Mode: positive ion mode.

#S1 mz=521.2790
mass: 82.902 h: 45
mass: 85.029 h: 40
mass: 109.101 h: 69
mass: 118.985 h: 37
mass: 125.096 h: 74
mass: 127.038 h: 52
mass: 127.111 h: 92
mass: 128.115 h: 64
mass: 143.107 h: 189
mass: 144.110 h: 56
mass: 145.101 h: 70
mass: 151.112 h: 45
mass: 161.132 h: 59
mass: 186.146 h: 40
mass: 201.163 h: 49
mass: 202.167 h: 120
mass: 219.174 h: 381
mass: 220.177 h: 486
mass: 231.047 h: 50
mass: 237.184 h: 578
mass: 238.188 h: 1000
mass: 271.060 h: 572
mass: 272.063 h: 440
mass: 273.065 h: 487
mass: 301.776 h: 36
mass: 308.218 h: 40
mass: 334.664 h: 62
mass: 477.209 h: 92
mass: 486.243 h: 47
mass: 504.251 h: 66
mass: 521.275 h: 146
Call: Tentative composition C29H37N4O5+. A better scan would help confirm this. It comes off at 5.3 min.
Annotated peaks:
- 109.101 C8H13+
- 125.096 C8H13O+
- 127.038 C6H7O3+
- 127.111 C8H15O+
- 143.107 C8H15O2+
- 145.101 C11H13+
- 151.112 C10H15O+
- 161.132 C12H17+
- 201.163 C15H21+
- 219.174 C15H23O+
- 237.184 C15H25O2+
- 271.060 C15H11O5+
- 273.065 C17H9N2O2+
- 504.251 C29H34N3O5+ (loss of NH3)
- 521.275 C29H37N4O5+ precursor

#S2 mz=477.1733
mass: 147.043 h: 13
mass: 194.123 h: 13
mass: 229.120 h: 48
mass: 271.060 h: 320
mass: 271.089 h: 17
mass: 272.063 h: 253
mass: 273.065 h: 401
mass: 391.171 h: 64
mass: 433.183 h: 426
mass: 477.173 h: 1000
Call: Tentative composition C22H30NaO10+. A better scan would help confirm this. It comes off at 5.4 min.

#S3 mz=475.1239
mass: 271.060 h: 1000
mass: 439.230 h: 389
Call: Tentative composition C23H23O11+. It comes off at 5.4 min.
Ranked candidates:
- Acetylgenistin, CC(=O)OCC1OC(Oc2cc(O)c3c(=O)c(-c4ccc(O)cc4)coc3c2)C(O)C(O)C1O as [M+H]+: 0.08
- Pelargonidin 3-(6''-acetylglucoside), CC(=O)OCC1OC(Oc2cc3c(O)cc(O)cc3[o+]c2-c2ccc(O)cc2)C(O)C(O)C1O as [M]+: 0.04
- Apigenin 7-(2''-acetylglucoside), CC(=O)OC1C(Oc2cc(O)c3c(=O)cc(-c4ccc(O)cc4)oc3c2)OC(CO)C(O)C1O as [M+H]+: 0.03
- not listed: 0.85
Annotated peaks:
- 271.060 C15H11O5+

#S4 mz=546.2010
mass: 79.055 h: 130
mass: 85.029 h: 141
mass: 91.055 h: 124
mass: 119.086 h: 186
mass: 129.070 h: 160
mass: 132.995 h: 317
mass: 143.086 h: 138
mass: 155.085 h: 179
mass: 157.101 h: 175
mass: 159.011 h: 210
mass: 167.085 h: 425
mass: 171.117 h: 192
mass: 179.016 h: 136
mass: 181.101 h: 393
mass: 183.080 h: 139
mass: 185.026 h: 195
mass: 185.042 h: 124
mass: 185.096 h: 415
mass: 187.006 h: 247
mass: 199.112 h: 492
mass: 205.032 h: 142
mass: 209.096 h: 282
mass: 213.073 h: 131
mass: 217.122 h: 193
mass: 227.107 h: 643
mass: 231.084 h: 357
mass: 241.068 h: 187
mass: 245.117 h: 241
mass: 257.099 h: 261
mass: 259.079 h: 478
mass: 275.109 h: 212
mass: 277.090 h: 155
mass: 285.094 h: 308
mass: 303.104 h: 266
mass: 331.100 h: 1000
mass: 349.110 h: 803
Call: Ion C24H36NO11S+, likely [M+NH4]+ of C24H32O11S; structure open. It comes off at 5.5 min.
Annotated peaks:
- 79.055 C6H7+
- 85.029 C4H5O2+
- 91.055 C7H7+
- 119.086 C9H11+
- 129.070 C10H9+
- 132.995 C4H5O3S+
- 143.086 C11H11+
- 155.085 C12H11+
- 157.101 C12H13+
- 159.011 C6H7O3S+
- 167.085 C13H11+
- 171.117 C13H15+
- 179.016 C9H7O2S+
- 181.101 C14H13+
- 183.080 C13H11O+
- 185.026 C8H9O3S+
- 185.042 C12H9S+
- 185.096 C13H13O+
- 187.006 C7H7O4S+
- 199.112 C14H15O+
- 205.032 C11H9O2S+
- 209.096 C15H13O+
- 213.073 C14H13S+
- 217.122 C14H17O2+
- 227.107 C15H15O2+
- 231.084 C14H15OS+
- 241.068 C15H13OS+
- 245.117 C15H17O3+
- 257.099 C16H17OS+
- 259.079 C15H15O2S+
- 275.109 C16H19O2S+
- 277.090 C15H17O3S+
- 285.094 C17H17O2S+
- 303.104 C17H19O3S+
- 349.110 C18H21O5S+ (loss of C6H15NO6)

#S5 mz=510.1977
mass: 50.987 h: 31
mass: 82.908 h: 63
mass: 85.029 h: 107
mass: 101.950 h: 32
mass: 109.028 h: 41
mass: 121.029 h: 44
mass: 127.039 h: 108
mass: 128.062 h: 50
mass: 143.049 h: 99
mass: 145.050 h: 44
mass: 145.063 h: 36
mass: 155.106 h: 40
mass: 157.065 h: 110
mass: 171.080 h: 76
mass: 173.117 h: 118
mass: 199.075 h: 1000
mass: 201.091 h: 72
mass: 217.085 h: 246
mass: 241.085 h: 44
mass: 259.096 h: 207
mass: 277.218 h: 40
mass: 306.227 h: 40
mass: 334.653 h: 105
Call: Low-mass fragments fit 127.039 C6H7O3+, 85.029 C4H5O2+. It comes off at 5.5 min.

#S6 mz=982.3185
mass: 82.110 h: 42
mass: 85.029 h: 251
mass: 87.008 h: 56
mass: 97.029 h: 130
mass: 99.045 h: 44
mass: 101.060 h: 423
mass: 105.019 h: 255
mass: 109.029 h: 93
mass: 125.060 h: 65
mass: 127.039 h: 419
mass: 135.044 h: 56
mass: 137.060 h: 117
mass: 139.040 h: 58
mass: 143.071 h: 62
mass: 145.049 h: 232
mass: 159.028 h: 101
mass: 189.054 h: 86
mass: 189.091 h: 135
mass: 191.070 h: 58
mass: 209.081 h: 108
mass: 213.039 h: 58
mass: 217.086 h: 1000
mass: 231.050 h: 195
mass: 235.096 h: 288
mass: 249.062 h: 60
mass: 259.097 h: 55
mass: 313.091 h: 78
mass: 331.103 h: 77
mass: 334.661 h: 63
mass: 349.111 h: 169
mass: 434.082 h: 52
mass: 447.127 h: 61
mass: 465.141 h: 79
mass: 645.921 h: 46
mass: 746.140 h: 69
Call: Low-mass fragments fit 143.071 C7H11O3+, 139.040 C7H7O3+, 109.029 C6H5O2+, 105.019 C3H5O4+, 101.060 C5H9O2+, 97.029 C5H5O2+, 87.008 C3H3O3+, 85.029 C4H5O2+. It comes off at 5.6 min.

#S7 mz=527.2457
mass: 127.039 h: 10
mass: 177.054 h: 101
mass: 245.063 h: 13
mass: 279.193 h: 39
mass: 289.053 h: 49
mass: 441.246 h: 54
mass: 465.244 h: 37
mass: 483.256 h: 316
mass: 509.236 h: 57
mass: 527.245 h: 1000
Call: Ion C24H40NaO11+, likely [M+Na]+ of C24H40O11; structure open. It comes off at 5.6 min.
Annotated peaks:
- 177.054 C10H9O3+
- 245.063 C8H14NaO7+
- 279.193 C15H28NaO3+
- 289.053 C9H14NaO9+
- 441.246 C21H38NaO8+ (loss of C3H2O3)
- 483.256 C23H40NaO9+ (loss of CO2)
- 509.236 C24H38NaO10+ (loss of H2O)
- 527.245 C24H40NaO11+ precursor

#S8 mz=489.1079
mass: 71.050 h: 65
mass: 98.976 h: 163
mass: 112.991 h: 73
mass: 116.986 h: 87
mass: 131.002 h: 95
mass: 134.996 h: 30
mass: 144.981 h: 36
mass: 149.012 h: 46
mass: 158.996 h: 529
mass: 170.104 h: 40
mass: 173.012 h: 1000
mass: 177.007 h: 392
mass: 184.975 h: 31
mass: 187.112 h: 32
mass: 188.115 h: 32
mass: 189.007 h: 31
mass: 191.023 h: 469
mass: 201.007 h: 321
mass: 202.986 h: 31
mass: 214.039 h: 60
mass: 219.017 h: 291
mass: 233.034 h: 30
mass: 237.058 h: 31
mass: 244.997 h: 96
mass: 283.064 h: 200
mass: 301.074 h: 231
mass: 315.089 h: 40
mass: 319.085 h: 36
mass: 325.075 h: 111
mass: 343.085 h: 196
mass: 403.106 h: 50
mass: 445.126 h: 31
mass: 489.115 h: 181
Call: Ranked ion formulas (unconfirmed): C20H27O10P2+ (98% of fragment height). If right, neutral C20H26O10P2, [M+H]+. Under C20H27O10P2+: peaks explained: 403.106 C17H25O7P2+, 343.085 C15H21O5P2+, 325.075 C15H19O4P2+, 301.074 C13H19O4P2+, 283.064 C13H17O3P2+, 244.997 C5H11O7P2+, 219.017 C4H13O6P2+, 201.007 C4H11O5P2+, 191.023 C3H13O5P2+, 177.007 C2H11O5P2+, 173.012 C3H11O4P2+, 158.996 C2H9O4P2+, 149.012 CH11O4P2+, 131.002 CH9O3P2+, 116.986 H7O3P2+, 71.050 C4H7O+. It comes off at 5.6 min.

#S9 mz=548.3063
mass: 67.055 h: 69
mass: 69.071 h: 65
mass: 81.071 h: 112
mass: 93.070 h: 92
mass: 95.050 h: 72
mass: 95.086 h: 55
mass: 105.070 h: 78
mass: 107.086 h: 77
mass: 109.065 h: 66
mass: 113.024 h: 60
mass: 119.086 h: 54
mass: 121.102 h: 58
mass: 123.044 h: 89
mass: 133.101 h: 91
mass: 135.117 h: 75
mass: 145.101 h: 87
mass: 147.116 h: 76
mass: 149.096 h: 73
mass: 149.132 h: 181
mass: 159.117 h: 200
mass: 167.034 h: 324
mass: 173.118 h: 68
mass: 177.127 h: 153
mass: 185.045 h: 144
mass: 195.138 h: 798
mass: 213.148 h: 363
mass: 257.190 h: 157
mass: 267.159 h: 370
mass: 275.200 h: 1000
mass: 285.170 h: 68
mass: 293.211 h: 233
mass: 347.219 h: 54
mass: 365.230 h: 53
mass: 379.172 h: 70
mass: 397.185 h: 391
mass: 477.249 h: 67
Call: Ion C26H46NO11+, likely [M+NH4]+ of C26H42O11; structure open. It comes off at 5.6 min.
Annotated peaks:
- 67.055 C5H7+
- 69.071 C5H9+
- 81.071 C6H9+
- 93.070 C7H9+
- 95.050 C6H7O+
- 95.086 C7H11+
- 105.070 C8H9+
- 107.086 C8H11+
- 109.065 C7H9O+
- 113.024 C5H5O3+
- 119.086 C9H11+
- 121.102 C9H13+
- 123.044 C7H7O2+
- 133.101 C10H13+
- 135.117 C10H15+
- 145.101 C11H13+
- 147.116 C11H15+
- 149.096 C10H13O+
- 149.132 C11H17+
- 159.117 C12H15+
- 167.034 C8H7O4+
- 173.118 C9H17O3+
- 177.127 C12H17O+
- 185.045 C8H9O5+
- 195.138 C12H19O2+
- 213.148 C12H21O3+
- 257.190 C18H25O+
- 267.159 C15H23O4+
- 275.200 C18H27O2+
- 285.170 C15H25O5+
- 293.211 C18H29O3+
- 477.249 C26H37O8+ (loss of H9NO3)

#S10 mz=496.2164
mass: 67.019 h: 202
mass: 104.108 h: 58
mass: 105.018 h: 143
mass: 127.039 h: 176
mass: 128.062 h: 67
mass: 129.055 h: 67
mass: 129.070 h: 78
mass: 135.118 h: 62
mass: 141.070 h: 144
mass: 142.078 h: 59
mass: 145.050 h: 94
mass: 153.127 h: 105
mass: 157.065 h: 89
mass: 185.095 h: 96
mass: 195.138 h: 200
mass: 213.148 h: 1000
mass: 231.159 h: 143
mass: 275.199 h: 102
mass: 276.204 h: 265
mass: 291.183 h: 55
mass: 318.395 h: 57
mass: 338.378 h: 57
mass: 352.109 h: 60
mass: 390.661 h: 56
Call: Tentative composition C22H35NNaO10+. Another ion of the same compound would help confirm this. It comes off at 5.6 min.
Annotated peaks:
- 67.019 C4H3O+
- 104.108 C5H14NO+
- 105.018 C3H5O4+
- 127.039 C6H7O3+
- 129.055 C6H9O3+
- 129.070 C10H9+
- 135.118 C10H15+
- 141.070 C11H9+
- 145.050 C6H9O4+
- 153.127 C10H17O+
- 157.065 C11H9O+
- 185.095 C13H13O+
- 195.138 C12H19O2+
- 213.148 C12H21O3+
- 231.159 C12H23O4+

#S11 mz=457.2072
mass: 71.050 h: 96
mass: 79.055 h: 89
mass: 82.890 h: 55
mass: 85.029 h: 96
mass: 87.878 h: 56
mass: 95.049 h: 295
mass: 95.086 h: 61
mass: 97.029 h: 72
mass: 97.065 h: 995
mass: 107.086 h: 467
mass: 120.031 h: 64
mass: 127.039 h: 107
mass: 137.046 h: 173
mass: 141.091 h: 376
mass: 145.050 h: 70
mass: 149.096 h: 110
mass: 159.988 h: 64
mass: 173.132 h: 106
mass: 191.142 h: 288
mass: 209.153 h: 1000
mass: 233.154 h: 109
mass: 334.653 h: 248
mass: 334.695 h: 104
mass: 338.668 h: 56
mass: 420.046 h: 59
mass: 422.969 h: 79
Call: Tentative composition C22H33O10+. It comes off at 5.8 min.
Annotated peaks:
- 71.050 C4H7O+
- 79.055 C6H7+
- 85.029 C4H5O2+
- 95.049 C6H7O+
- 95.086 C7H11+
- 97.029 C5H5O2+
- 97.065 C6H9O+
- 107.086 C8H11+
- 127.039 C6H7O3+
- 141.091 C8H13O2+
- 145.050 C6H9O4+
- 149.096 C10H13O+
- 173.132 C13H17+
- 191.142 C13H19O+
- 209.153 C13H21O2+
- 233.154 C15H21O2+

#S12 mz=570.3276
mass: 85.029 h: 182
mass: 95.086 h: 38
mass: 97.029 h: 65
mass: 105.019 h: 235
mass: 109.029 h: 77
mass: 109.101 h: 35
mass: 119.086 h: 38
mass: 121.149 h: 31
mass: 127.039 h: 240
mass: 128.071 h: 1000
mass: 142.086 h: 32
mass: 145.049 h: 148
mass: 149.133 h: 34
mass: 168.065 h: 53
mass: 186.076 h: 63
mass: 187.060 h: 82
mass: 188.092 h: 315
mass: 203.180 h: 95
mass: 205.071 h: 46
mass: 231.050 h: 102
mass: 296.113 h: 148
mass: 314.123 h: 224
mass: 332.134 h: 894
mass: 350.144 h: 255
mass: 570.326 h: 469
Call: Ion C29H48NO10+, likely [M+H]+ of C29H47NO10; structure open. A better scan would help confirm this. It comes off at 5.8 min.
Annotated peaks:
- 85.029 C4H5O2+
- 97.029 C5H5O2+
- 105.019 C3H5O4+
- 109.029 C6H5O2+
- 127.039 C6H7O3+
- 128.071 C6H10NO2+
- 145.049 C6H9O4+
- 168.065 C8H10NO3+
- 186.076 C8H12NO4+
- 187.060 C8H11O5+
- 188.092 C8H14NO4+
- 203.180 C15H23+
- 205.071 C8H13O6+
- 231.050 C9H11O7+
- 296.113 C14H18NO6+
- 314.123 C14H20NO7+
- 332.134 C14H22NO8+
- 350.144 C14H24NO9+
- 570.326 C29H48NO10+ precursor

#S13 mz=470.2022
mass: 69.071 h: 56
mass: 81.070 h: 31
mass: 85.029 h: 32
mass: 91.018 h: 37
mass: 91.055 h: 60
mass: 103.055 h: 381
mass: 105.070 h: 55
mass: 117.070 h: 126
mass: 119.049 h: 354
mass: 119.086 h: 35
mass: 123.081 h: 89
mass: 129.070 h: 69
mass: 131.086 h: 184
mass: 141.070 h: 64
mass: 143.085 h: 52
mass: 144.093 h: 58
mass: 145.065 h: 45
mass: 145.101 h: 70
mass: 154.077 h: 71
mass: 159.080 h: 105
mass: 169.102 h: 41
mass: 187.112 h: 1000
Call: Tentative composition C22H32NO10+. It comes off at 5.8 min.
Annotated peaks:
- 69.071 C5H9+
- 91.055 C7H7+
- 103.055 C8H7+
- 105.070 C8H9+
- 117.070 C9H9+
- 119.049 C8H7O+
- 123.081 C8H11O+
- 129.070 C10H9+
- 131.086 C10H11+
- 141.070 C11H9+
- 143.085 C11H11+
- 145.065 C10H9O+
- 145.101 C11H13+
- 159.080 C11H11O+
- 169.102 C13H13+
- 187.112 C13H15O+

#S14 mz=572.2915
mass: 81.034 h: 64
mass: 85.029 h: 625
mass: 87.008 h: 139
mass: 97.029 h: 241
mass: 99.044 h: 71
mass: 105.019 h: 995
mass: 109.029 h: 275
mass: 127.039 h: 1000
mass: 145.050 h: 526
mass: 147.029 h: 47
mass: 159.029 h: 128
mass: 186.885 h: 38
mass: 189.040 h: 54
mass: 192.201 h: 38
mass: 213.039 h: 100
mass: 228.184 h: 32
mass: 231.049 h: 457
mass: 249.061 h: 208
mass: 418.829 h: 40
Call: Tentative composition C24H46NO14+. It comes off at 5.9 min.
Annotated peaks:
- 81.034 C5H5O+
- 85.029 C4H5O2+
- 87.008 C3H3O3+
- 97.029 C5H5O2+
- 99.044 C5H7O2+
- 105.019 C3H5O4+
- 109.029 C6H5O2+
- 127.039 C6H7O3+
- 145.050 C6H9O4+
- 147.029 C5H7O5+
- 159.029 C6H7O5+
- 189.040 C7H9O6+
- 213.039 C9H9O6+
- 231.049 C9H11O7+
- 249.061 C9H13O8+

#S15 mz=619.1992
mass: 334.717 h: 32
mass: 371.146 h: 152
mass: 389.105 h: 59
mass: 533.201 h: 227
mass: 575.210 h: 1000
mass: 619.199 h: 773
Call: Tentative composition C28H36NaO14+. It comes off at 5.9 min.
Annotated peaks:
- 371.146 C19H24NaO6+
- 389.105 C14H22NaO11+
- 533.201 C25H34NaO11+ (loss of C3H2O3)
- 575.210 C27H36NaO12+ (loss of CO2)
- 619.199 C28H36NaO14+ precursor

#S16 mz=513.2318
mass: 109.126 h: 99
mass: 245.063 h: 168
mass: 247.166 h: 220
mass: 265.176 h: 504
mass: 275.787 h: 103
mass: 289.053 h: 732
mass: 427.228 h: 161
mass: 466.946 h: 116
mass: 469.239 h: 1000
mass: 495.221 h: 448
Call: Losses from the precursor: H2O to 495.221. Ranked ion formulas (unconfirmed): C23H38NaO11+ (75% of fragment height). It comes off at 5.9 min.

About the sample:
Organism: Matricaria chamomilla var. recutita
Acquired on: Orbitrap Fusion
Study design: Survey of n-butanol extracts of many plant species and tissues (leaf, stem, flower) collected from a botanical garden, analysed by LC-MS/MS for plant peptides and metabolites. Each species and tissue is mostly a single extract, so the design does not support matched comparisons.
Setting: botanical garden, adult live plants
Material: flower
Project: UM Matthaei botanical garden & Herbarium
